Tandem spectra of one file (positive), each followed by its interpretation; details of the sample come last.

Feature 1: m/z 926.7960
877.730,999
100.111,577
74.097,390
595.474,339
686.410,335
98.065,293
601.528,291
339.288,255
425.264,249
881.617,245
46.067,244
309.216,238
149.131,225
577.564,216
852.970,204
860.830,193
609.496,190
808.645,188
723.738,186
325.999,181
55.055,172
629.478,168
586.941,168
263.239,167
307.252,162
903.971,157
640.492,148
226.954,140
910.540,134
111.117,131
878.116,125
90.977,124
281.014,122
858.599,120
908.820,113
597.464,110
By mass alone: 111.117 C8H15+, 100.111 C6H14N+, 74.097 C4H12N+, 55.055 C4H7+.

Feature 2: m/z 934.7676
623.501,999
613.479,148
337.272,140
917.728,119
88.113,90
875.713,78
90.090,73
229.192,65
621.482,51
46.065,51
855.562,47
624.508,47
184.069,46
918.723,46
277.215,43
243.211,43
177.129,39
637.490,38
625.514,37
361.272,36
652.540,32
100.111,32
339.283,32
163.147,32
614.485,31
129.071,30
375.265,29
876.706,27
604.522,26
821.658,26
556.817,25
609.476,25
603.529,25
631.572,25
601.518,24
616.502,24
By mass alone: 90.090 C4H12NO+, 88.113 C5H14N+, 46.065 C2H8N+.

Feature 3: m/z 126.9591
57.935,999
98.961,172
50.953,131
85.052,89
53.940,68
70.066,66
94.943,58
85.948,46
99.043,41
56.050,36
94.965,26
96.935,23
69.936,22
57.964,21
Reads as inorganic or metal-containing ion. Estimated probability 0.80.

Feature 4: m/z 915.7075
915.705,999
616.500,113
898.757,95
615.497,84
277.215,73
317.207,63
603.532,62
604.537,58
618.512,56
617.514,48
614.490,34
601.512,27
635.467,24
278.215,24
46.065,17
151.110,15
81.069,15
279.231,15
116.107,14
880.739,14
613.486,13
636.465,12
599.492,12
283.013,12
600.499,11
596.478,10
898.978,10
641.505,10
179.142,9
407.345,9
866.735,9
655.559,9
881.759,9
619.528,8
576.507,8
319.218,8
By mass alone: 81.069 C6H9+, 46.065 C2H8N+.

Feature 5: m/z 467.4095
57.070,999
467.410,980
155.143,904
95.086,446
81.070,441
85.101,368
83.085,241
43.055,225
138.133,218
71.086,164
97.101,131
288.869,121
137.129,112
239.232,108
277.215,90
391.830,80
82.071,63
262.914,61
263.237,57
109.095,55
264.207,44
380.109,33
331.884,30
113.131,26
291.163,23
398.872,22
Tentative composition C29H55O4+. Estimated probability 0.58.
Peak assignments: m/z 43.055 C3H7+ | m/z 57.070 C4H9+ | m/z 71.086 C5H11+ | m/z 81.070 C6H9+ | m/z 83.085 C6H11+ | m/z 85.101 C6H13+ | m/z 95.086 C7H11+ | m/z 97.101 C7H13+ | m/z 155.143 C10H19O+ | m/z 263.237 C18H31O+ | m/z 467.410 C29H55O4+ precursor

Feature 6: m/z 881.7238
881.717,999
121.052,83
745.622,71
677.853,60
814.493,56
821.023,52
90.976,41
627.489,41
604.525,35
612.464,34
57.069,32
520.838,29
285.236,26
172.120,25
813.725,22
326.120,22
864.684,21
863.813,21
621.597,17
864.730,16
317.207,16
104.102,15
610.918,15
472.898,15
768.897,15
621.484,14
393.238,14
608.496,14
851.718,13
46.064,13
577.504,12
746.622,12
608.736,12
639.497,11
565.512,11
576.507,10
Mass differences fit CH2O to 851.718. By mass alone: 57.069 C4H9+, 46.064 C2H8N+.

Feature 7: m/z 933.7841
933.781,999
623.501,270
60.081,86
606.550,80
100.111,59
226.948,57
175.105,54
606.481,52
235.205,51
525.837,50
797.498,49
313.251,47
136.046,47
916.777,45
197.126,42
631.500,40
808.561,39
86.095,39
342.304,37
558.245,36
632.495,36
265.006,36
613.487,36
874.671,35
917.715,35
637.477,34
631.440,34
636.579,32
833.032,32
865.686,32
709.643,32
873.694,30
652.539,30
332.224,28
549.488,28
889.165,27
By mass alone: 100.111 C6H14N+, 86.095 C5H12N+, 60.081 C3H10N+.

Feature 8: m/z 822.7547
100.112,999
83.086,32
Tentative composition C51H100NO6+. Estimated probability 0.77.
Chance of each structure for C51H99NO6 [M+H]+: CCCCCC(CCCCC)CCOC(=O)CCCCCCCC(CCCCCCCC(=O)OCCC(CCCCC)CCCCC)CC(=O)OCCCN(C)CC, p=0.07 | CCCCCC(CCCCC)CCOC(=O)CCCCCCCCC(CCCCCCCC(=O)OCCC(CCCCC)CCCCC)C(=O)OCCCN(C)CC, p=0.05 | none of these, p=0.88
Peak assignments: m/z 100.112 C6H14N+

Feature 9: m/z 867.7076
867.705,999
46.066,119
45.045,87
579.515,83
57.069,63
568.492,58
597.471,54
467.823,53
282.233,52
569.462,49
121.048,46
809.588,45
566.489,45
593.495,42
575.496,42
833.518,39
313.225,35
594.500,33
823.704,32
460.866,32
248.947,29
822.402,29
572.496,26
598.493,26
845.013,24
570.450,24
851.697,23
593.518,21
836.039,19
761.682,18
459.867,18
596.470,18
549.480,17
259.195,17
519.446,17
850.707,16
By mass alone: 57.069 C4H9+, 46.066 C2H8N+.

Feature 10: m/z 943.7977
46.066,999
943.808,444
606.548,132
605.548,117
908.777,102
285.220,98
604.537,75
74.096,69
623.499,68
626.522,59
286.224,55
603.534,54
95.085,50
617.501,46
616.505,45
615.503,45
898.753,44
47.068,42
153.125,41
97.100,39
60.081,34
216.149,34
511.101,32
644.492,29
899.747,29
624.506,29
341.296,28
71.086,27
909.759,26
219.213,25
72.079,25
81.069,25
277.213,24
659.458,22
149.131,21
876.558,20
By mass alone: 95.085 C7H11+, 74.096 C4H12N+, 46.066 C2H8N+.

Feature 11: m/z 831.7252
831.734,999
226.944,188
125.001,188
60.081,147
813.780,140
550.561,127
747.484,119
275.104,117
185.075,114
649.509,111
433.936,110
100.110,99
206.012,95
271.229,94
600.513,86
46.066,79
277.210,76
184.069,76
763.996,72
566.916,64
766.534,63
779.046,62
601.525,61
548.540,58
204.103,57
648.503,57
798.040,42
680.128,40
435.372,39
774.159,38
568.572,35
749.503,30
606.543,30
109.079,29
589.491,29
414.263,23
By mass alone: 60.081 C3H10N+, 46.066 C2H8N+.

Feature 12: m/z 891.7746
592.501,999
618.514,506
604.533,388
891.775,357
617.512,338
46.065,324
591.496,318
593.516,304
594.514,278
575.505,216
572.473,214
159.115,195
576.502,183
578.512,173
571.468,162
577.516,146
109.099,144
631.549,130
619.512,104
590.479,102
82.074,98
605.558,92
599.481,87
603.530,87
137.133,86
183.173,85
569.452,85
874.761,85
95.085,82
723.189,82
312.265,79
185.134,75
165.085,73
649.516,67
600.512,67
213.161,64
By mass alone: 137.133 C10H17+, 46.065 C2H8N+.

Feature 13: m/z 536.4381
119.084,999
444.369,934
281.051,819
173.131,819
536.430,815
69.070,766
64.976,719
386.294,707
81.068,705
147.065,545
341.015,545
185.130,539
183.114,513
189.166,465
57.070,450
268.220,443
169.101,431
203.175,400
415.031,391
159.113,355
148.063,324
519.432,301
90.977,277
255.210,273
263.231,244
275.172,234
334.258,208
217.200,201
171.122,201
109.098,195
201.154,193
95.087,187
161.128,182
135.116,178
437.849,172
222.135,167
By mass alone: 169.101 C13H13+, 135.116 C10H15+, 69.070 C5H9+, 57.070 C4H9+.

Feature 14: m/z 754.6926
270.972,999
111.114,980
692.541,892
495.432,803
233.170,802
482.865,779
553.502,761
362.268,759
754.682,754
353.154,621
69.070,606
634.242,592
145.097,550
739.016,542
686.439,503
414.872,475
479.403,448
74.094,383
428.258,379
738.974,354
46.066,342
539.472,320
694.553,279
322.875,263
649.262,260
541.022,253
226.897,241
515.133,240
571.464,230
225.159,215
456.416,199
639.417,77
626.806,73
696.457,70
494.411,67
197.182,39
Tentative composition C46H92NO6+. Some main peaks are unassigned, so the spectrum may be mixed.

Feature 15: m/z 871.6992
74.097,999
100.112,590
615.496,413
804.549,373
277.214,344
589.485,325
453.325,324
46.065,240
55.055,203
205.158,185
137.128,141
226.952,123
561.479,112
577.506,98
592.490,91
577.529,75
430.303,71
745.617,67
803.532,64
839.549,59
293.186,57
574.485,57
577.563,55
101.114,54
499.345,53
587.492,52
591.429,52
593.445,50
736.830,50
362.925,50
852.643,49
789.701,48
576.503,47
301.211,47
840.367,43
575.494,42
By mass alone: 100.112 C6H14N+, 74.097 C4H12N+, 55.055 C4H7+, 46.065 C2H8N+.

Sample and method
Sample origin: Homo sapiens
Instrument: 6545 Q-TOF LC/MS
Data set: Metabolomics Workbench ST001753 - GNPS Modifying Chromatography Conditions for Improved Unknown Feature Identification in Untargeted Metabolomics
